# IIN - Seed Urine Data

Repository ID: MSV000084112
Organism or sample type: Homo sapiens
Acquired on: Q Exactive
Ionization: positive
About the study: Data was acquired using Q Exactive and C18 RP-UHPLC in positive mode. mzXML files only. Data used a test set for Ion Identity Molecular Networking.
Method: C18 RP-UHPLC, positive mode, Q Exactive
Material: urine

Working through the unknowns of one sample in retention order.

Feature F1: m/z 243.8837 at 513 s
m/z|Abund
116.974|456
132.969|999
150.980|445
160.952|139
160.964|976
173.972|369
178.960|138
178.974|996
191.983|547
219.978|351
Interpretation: Reads as inorganic or metal-containing ion. Estimated probability 0.80.

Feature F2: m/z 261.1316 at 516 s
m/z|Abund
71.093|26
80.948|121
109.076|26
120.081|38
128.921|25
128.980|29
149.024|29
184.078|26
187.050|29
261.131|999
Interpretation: Low-mass fragments fit 120.081 C8H10N+, 109.076 C6H9N2+. Possible markers: 120.081 (phenylalanine immonium). No formula scored well. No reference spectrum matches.

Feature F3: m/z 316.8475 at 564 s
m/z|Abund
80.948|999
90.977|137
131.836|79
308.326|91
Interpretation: Reads as inorganic or metal-containing ion. Estimated probability 0.65.

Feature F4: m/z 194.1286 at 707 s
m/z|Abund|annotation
58.066|233|C3H8N+ loss of C7H8N2O
111.092|374|C6H11N2+ loss of C4H5NO
135.044|914|
135.091|556|C8H11N2+ loss of C2H5NO
136.087|472|C7H10N3+ loss of C3H6O
152.082|373|C7H10N3O+ loss of C3H6
152.118|362|C8H14N3+ loss of C2H2O
176.082|420|
176.118|222|C10H14N3+ loss of H2O
194.130|999|C10H16N3O+ (precursor)
Interpretation: Best ion formula, uncertain: C10H16N3O+. Estimated probability 0.52.

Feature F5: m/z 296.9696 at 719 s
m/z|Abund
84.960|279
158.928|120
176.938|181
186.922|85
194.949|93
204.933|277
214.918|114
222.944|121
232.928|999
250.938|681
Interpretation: Reads as inorganic or metal-containing ion. Estimated probability 0.80.

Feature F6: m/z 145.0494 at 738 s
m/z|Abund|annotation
62.929|47|
71.049|268|C4H7O+ loss of C2H2O3
81.034|84|C5H5O+ loss of CH2O2 + H2O
84.960|172|
85.028|72|C4H5O2+ loss of C2H4O2
99.044|999|C5H7O2+ loss of CH2O2
121.966|304|
122.019|74|
127.039|206|C6H7O3+ loss of H2O
145.049|150|C6H9O4+ (precursor)
Interpretation: Composition C6H9O4+; not identified further. A better scan would help confirm this. Estimated probability 0.98.
